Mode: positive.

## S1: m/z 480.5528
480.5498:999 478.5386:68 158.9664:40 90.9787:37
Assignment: Tentative composition C33H70N+. Retention 10.7 min.

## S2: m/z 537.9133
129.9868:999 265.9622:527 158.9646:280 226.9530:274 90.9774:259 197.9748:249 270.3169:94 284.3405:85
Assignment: Reads as inorganic or metal-containing ion. Estimated probability 0.80. Retention 12.1 min.

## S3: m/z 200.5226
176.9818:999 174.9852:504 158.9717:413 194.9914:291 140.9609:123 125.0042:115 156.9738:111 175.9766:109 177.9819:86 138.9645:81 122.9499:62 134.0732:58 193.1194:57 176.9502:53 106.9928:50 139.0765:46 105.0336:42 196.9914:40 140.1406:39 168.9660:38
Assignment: Reads as inorganic or metal-containing ion. Estimated probability 0.80. Retention 4.1 min.

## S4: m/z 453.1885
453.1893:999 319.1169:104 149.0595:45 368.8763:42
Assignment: Tentative composition C24H30NaO7+. Estimated probability 0.81. Retention 5.5 min.

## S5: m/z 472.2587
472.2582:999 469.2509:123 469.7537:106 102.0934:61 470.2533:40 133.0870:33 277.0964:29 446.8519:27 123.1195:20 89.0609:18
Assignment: Formula: undetermined. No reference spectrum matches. Retention 3.8 min.

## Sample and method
MS platform: impact
Run type: blank
Method: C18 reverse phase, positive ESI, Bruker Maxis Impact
Title: SEED Grants - - Fecal
Tags: GNPS, SEED Grants, Metabolomics, Fecal
